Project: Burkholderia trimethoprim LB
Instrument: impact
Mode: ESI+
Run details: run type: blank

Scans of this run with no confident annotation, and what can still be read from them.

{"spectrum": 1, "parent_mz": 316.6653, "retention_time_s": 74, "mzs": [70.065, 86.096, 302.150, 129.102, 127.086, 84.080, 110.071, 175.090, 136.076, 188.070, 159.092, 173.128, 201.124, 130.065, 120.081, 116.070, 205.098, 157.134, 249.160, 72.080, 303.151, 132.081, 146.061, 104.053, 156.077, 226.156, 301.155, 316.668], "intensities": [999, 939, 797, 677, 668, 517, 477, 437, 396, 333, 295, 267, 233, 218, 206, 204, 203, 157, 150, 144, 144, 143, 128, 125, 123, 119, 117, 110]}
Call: Low-mass fragments fit 116.070 C5H10NO2+, 110.071 C5H8N3+, 86.096 C5H12N+, 84.080 C5H10N+, 72.080 C4H10N+, 70.065 C4H8N+. Commonly read as 110.071 (histidine immonium), 86.096 (leucine or isoleucine immonium), 84.080 (lysine or pipecolate immonium), though other structures fit.

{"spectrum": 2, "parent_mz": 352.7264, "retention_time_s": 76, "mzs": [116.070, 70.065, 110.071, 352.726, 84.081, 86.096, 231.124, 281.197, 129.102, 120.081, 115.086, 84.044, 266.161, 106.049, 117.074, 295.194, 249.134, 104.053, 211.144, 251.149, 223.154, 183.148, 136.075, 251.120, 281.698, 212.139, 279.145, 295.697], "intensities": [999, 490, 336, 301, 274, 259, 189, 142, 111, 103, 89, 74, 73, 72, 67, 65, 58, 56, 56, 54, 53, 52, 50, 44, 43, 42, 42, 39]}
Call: Low-mass fragments fit 116.070 C5H10NO2+, 115.086 C5H11N2O+, 110.071 C5H8N3+, 106.049 C3H8NO3+, 86.096 C5H12N+, 84.081 C5H10N+, 84.044 C4H6NO+, 70.065 C4H8N+. Commonly read as 110.071 (histidine immonium), 86.096 (leucine or isoleucine immonium), 84.081 (lysine or pipecolate immonium), though other structures fit.

{"spectrum": 3, "parent_mz": 571.3088, "retention_time_s": 92, "mzs": [230.114, 215.139, 571.309, 70.065, 231.117, 213.087, 110.071, 243.134, 86.096, 133.061, 197.129, 329.183, 217.133, 120.080, 72.081, 342.204, 169.108, 216.142, 197.103, 226.118, 129.102, 155.082, 116.070, 166.061, 229.155, 112.087, 245.129, 223.155], "intensities": [999, 395, 238, 223, 107, 85, 63, 61, 58, 52, 51, 46, 43, 35, 35, 32, 32, 31, 30, 28, 27, 26, 25, 24, 24, 24, 23, 23], "ion": ["C9H16N3O4+", "C10H19N2O3+", "C25H43N6O9+ (precursor)", "C4H8N+", "", "", "C5H8N3+", "", "C5H12N+", "C4H9N2O3+", "C10H17N2O2+", "", "C13H17N2O+", "", "", "", "", "", "", "", "", "", "", "", "", "", "", ""]}
Call: [M+H]+ of C25H42N6O9; a weak lead is CCC(C)C(NC(=O)C(N)CCC(=O)O)C(=O)NC(C(=O)N1CCCC1C(=O)NC(CC(N)=O)C(=O)O)C(C)C or something close to it.
Ranked candidates for C25H42N6O9 [M+H]+: CCC(C)C(NC(=O)C(N)CCC(=O)O)C(=O)NC(C(=O)N1CCCC1C(=O)NC(CC(N)=O)C(=O)O)C(C)C (0.39); CCC(C)C(NC(=O)CCC(N)C(=O)O)C(=O)NC(C(=O)N1CCCC1C(=O)NC(CC(N)=O)C(=O)O)C(C)C (in silico) (0.03); something else (0.58)
